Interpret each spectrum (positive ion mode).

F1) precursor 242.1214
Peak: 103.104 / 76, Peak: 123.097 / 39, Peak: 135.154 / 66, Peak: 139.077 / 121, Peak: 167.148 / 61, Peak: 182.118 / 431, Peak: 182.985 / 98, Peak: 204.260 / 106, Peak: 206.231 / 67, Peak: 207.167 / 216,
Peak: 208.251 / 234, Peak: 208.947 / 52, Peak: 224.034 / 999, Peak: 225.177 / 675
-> Tentative composition C12H20NO2S+. This scan alone may not settle the call. Some main peaks are unassigned, so the spectrum may be mixed. RT 1830 s.

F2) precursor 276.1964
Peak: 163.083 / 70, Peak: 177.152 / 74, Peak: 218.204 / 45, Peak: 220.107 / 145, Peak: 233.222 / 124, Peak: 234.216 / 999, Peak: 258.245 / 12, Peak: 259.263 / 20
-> Ion formula C17H26NO2+; adduct and structure open. This scan alone may not settle the call. Some main peaks are unassigned, so the spectrum may be mixed. RT 1845 s.

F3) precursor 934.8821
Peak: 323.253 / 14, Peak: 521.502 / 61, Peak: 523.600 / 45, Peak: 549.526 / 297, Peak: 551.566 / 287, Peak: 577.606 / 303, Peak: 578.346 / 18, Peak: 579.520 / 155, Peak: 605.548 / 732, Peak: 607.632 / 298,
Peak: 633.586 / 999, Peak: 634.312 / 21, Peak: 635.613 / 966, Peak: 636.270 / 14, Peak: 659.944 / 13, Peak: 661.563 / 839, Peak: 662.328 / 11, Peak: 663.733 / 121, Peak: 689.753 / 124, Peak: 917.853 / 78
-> Ion formula C59H116NO6+; adduct and structure open. RT 1820 s.

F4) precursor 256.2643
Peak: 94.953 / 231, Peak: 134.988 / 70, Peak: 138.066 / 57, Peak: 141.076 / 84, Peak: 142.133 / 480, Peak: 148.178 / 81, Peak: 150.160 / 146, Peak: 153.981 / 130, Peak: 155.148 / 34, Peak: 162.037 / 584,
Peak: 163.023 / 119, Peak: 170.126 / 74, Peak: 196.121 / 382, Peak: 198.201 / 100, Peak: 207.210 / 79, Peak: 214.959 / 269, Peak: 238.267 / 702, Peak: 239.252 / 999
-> Tentative composition C16H34NO+. This scan alone may not settle the call. Some main peaks are unassigned, so the spectrum may be mixed. RT 1836 s.

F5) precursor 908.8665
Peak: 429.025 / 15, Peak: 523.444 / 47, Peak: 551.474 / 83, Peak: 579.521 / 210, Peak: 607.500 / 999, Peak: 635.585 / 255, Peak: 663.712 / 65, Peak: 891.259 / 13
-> Ion formula C57H114NO6+; adduct and structure open. Some main peaks are unassigned, so the spectrum may be mixed. RT 1823 s.

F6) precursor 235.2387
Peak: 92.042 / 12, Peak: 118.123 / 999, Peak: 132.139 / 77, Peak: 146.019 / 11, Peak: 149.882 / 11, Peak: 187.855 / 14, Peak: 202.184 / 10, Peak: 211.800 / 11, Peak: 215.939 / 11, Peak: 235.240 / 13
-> Tentative composition C12H31N2O2+. RT 1832 s.
Annotated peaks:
- 235.240 precursor
- 132.139 C7H18NO+
- 118.123 C6H16NO+

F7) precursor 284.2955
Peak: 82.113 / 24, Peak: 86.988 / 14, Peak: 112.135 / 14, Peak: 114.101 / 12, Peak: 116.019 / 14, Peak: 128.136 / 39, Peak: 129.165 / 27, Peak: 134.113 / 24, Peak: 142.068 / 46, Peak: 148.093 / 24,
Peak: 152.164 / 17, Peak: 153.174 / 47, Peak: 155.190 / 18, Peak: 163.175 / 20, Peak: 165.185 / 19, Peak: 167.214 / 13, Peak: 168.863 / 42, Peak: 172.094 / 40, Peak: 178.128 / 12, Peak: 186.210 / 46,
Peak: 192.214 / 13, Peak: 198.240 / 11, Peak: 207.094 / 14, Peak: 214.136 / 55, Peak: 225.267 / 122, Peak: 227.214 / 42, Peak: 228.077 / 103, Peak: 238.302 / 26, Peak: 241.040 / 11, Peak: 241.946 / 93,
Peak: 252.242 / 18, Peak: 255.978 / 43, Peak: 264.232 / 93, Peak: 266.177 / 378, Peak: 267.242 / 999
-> Tentative composition C18H38NO+. Some main peaks are unassigned, so the spectrum may be mixed. RT 1846 s.

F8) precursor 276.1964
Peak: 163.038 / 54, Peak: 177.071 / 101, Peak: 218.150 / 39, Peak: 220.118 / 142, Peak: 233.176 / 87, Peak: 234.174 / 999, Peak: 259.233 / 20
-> Ion formula C17H26NO2+; adduct and structure open. This scan alone may not settle the call. Some main peaks are unassigned, so the spectrum may be mixed. RT 1825 s.

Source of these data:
Species: Homo sapiens
Acquired on: LTQ Orbitrap Velos
Preparation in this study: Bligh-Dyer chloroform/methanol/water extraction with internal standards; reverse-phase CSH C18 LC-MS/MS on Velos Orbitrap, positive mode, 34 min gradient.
Strain: HEK293T-ACE2
Treatment: mock infection
Material: cells
Study: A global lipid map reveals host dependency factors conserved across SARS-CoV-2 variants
